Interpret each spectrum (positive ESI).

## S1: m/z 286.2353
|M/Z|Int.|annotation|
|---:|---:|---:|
|286.236|100|precursor|
|269.233|4||
|268.225|27|C16H30NO2+ (H2O lost)|
|257.241|3||
|240.195|5|C14H26NO2+ (C2H6O lost)|
|233.121|2||
|222.186|3||
|190.037|2||
|171.124|2||
|140.108|2||
Annotation?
Ion formula probably C16H32NO3+. Estimated probability 0.59. RT = 3.7 min

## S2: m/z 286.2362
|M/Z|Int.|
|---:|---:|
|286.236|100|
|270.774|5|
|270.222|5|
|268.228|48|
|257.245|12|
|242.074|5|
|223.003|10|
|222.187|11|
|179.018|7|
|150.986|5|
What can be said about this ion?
Ion formula probably C16H32NO3+. RT = 3.7 min

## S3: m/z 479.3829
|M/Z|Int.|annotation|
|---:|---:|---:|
|479.383|100|precursor|
|477.277|3||
|477.231|4||
|462.376|3||
|461.371|10|C28H49N2O3+ (H2O lost)|
|444.363|4||
|443.359|18|C28H47N2O2+ (2 H2O lost)|
|426.336|6|C28H44NO2+ (2 H2O + NH3 lost)|
|425.348|8|C28H45N2O+ (3 H2O lost)|
|86.096|4|C5H12N+|
Annotation?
Tentatively Putrescine-CA, CC(CCC(=O)NCCCCN)C1CCC2C3C(O)CC4CC(O)CCC4(C)C3CC(O)C12C or a related isomer (C28H50N2O4, [M+H]+). Class: Steroids and steroid derivatives. Estimated probability 0.58. RT = 3.8 min.
Chance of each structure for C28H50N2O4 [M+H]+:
- 0.12 Putrescine-CA, CC(CCC(=O)NCCCCN)C1CCC2C3C(O)CC4CC(O)CCC4(C)C3CC(O)C12C
- 0.12 CC(CCC(=O)NCCN(C)C)C1CCC2C3C(O)CC4CC(O)CCC4(C)C3CC(O)C12C
- 0.09 CC(CCC(=O)NCCCCN)C1CCC2C3C(O)C(O)C4CC(O)CCC4(C)C3CCC12C (in silico)
- 0.67 something else

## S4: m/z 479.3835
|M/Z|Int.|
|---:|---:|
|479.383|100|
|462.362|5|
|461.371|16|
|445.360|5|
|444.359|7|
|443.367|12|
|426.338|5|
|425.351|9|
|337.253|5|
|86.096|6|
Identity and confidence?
Tentatively Putrescine-CA, CC(CCC(=O)NCCCCN)C1CCC2C3C(O)CC4CC(O)CCC4(C)C3CC(O)C12C or a related isomer (C28H50N2O4, [M+H]+). RT = 3.8 min

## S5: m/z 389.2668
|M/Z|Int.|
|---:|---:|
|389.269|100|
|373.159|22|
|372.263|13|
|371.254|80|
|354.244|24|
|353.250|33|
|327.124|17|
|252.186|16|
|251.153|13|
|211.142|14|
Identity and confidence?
Losses from the precursor: H2O to 371.254. RT = 3.8 min

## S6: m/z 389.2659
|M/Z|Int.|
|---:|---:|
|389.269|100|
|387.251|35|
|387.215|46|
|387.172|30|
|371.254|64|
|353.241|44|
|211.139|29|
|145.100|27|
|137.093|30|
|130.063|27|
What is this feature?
Losses from the precursor: H2O to 371.254, 2 H2O to 353.241. Small ions: 145.100 C11H13+. RT = 3.9 min

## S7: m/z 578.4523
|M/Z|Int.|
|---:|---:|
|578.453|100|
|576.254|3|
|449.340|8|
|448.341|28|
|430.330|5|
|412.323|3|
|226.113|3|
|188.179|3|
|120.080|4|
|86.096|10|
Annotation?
Small ions: 120.080 C8H10N+, 86.096 C5H12N+. Possible markers: 86.096 (leucine or isoleucine immonium). RT = 3.9 min

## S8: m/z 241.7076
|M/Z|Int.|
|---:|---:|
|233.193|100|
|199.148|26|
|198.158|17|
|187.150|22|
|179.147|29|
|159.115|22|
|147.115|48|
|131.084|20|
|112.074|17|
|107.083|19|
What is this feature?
Unassigned. RT = 3.9 min

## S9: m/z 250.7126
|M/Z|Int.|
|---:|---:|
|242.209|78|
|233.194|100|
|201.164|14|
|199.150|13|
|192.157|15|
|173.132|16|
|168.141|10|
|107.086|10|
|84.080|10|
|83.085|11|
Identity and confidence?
Unknown. RT = 3.9 min

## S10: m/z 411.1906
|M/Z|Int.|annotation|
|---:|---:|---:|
|411.192|53|precursor|
|376.274|11||
|265.154|16|C14H21N2O3+|
|235.141|40|C13H19N2O2+|
|178.060|11||
|177.051|100||
|147.044|49|C9H7O2+|
|145.027|25|C9H5O2+|
|117.035|12||
|86.098|11||
Which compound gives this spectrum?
Likely formula C23H26N2O5 ([M+H]+, ion C23H27N2O5+). Estimated probability 0.80. RT = 3.9 min.
Chance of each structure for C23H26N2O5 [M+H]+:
- 0.38 COc1cc(C=CC(=O)NCCCCNC(=O)C=Cc2ccc(O)cc2)ccc1O
- 0.06 Coumaroyl feruloylputrescine, COc1cc(C=CC(=O)N(CCCCN)C(=O)C=Cc2ccc(O)cc2)ccc1O
- 0.56 something else

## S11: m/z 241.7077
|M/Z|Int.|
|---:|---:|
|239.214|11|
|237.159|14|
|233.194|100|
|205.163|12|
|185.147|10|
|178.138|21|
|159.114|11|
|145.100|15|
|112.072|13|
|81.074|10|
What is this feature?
Unknown. RT = 3.9 min

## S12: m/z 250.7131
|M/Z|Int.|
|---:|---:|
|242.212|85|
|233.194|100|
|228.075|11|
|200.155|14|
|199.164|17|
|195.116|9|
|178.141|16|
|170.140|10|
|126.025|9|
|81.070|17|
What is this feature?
Unassigned. RT = 3.9 min

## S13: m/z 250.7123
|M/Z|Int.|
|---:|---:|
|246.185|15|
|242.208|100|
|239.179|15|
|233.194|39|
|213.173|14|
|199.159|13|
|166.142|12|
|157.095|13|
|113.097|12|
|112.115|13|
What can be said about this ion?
No confident match or formula. RT = 4.0 min

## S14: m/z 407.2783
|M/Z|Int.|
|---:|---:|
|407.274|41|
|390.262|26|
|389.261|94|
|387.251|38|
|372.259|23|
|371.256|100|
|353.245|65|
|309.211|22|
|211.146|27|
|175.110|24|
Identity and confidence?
Losses from the precursor: 2 H2O to 371.256, 3 H2O to 353.245. RT = 4.0 min

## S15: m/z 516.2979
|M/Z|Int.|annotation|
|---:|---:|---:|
|498.292|19||
|482.283|12||
|481.281|16||
|480.278|100|C26H42NO5S+ (2 H2O lost)|
|462.267|38|C26H40NO4S+ (3 H2O lost)|
|355.262|15||
|337.254|20||
|319.240|11|C24H31+|
|159.115|10|C12H15+|
|126.021|63|C2H8NO3S+|
What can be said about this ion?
[M+H]+ of C26H45NO7S; best candidate, uncertain: taurohyocholic acid, CC(CCC(=O)NCCS(=O)(=O)O)C1CCC2C3C(O)C(O)C4CC(O)CCC4(C)C3CCC12C. Class: Steroids and steroid derivatives. Estimated probability 0.55. RT = 4.1 min.
Chance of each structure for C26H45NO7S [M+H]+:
- 0.55 taurohyocholic acid, CC(CCC(=O)NCCS(=O)(=O)O)C1CCC2C3C(O)C(O)C4CC(O)CCC4(C)C3CCC12C
- 0.07 CC(CCC(=O)NCCS(=O)(=O)O)C1CCC2C3CC(O)C4CC(O)CCC4(C)C3CC(O)C12C
- 0.05 CC(CCC(=O)NCCS(=O)(=O)O)C1CCC2C3(O)CCC4CC(O)CCC4(C)C3CC(O)C12C
- 0.33 something else

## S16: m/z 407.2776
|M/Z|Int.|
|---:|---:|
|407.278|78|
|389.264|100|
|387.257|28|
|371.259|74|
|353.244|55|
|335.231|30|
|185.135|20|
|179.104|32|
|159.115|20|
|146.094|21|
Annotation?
Composition C24H39O5+; not identified further. RT = 4.1 min

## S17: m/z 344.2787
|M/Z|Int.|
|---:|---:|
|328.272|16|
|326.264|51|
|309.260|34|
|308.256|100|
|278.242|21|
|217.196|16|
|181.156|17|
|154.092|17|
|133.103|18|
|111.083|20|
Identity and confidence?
Composition C19H38NO4+; not identified further. Much of the strong signal is not assigned to this ion. RT = 4.2 min

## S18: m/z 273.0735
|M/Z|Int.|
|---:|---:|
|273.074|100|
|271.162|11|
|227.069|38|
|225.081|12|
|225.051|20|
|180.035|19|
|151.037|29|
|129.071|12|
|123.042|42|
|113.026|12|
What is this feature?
Losses from the precursor: CH2O2 to 227.069. RT = 4.2 min

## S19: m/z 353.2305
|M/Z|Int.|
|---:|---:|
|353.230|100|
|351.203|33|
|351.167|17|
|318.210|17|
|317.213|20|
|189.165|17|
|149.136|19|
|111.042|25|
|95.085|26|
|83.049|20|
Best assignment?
Small ions: 95.085 C7H11+, 83.049 C5H7O+. RT = 4.2 min

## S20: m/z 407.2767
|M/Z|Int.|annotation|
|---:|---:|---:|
|405.266|23||
|390.266|12||
|389.268|54|C24H37O4+ (H2O lost)|
|372.261|25||
|371.259|100||
|354.244|16||
|353.241|60|C24H33O2+ (3 H2O lost)|
|335.232|24|C24H31O+ (H8O4 lost)|
|185.135|14||
|107.086|13|C8H11+|
What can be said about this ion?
Likely formula C24H38O5 ([M+H]+, ion C24H39O5+). Class: Steroids and steroid derivatives. Estimated probability 0.74. RT = 4.2 min.
Chance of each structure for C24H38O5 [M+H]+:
- 0.23 3-Dehydrocholic acid, CC(CCC(=O)O)C1CCC2C3C(O)CC4CC(=O)CCC4(C)C3CC(O)C12C
- 0.77 something else

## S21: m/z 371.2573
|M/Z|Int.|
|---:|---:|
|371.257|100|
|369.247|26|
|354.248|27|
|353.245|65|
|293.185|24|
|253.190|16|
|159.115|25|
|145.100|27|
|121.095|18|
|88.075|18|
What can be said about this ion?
Ion formula probably C24H35O3+. Possibly formed in the source. RT = 4.3 min

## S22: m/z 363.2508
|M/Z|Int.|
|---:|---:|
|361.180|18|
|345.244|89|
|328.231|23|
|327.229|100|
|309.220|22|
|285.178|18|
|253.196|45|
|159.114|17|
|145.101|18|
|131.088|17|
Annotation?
Composition C22H35O4+; not identified further. RT = 4.4 min

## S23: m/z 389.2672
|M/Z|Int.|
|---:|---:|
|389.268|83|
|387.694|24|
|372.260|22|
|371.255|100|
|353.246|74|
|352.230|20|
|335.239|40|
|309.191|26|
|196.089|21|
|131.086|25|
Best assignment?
Composition C24H37O4+; not identified further. RT = 4.4 min

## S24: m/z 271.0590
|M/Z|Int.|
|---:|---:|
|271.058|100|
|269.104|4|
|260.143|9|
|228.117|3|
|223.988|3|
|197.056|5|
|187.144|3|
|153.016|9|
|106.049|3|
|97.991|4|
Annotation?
Ion formula probably C15H11O5+. RT = 4.4 min

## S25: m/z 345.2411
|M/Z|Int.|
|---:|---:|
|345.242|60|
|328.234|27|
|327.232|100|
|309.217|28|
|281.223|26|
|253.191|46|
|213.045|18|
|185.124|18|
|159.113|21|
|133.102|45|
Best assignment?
Composition C22H33O3+; not identified further. RT = 4.4 min

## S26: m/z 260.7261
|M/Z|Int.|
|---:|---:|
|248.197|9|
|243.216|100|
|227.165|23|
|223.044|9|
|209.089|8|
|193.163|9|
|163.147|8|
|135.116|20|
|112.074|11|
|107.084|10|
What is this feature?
No confident match or formula. RT = 4.5 min

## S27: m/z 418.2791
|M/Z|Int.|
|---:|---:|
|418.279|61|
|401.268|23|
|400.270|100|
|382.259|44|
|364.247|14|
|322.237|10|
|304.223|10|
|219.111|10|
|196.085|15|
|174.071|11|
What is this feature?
Ion formula probably C21H40NO7+. RT = 4.5 min

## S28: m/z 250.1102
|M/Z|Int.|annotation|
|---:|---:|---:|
|250.110|100|precursor|
|217.147|2||
|195.190|2||
|194.047|13|C7H8N5S+ (C4H8 lost)|
|187.115|2||
|184.044|2||
|183.052|2||
|182.046|75|C6H8N5S+ (C5H8 lost)|
|165.020|7|C6H5N4S+ (C5H11N lost)|
|134.043|4||
Best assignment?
[M+H]+ of C11H15N5S; best candidate, uncertain: N-(3-methylbut-2-enyl)-2-methylsulfanyl-7H-purin-6-amine, CSc1nc(NCC=C(C)C)c2[nH]cnc2n1. A better scan would help confirm this. Estimated probability 0.54. RT = 4.5 min.
Chance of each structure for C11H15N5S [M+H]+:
- 0.54 N-(3-methylbut-2-enyl)-2-methylsulfanyl-7H-purin-6-amine, CSc1nc(NCC=C(C)C)c2[nH]cnc2n1
- 0.46 something else

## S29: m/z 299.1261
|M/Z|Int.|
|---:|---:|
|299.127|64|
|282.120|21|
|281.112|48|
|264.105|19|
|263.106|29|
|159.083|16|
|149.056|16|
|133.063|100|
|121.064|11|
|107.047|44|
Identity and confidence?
[M+H]+ of C18H18O4; best candidate, uncertain: Enterolactone, O=C1OCC(Cc2cccc(O)c2)C1Cc1cccc(O)c1. RT = 4.5 min

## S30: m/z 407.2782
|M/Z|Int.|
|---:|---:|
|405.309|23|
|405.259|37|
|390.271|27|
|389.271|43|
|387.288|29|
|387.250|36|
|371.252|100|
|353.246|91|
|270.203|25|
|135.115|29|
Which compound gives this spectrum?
Composition C24H39O5+; not identified further. RT = 4.5 min

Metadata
Organism: Mus musculus
Acquired on: maXis
Preparation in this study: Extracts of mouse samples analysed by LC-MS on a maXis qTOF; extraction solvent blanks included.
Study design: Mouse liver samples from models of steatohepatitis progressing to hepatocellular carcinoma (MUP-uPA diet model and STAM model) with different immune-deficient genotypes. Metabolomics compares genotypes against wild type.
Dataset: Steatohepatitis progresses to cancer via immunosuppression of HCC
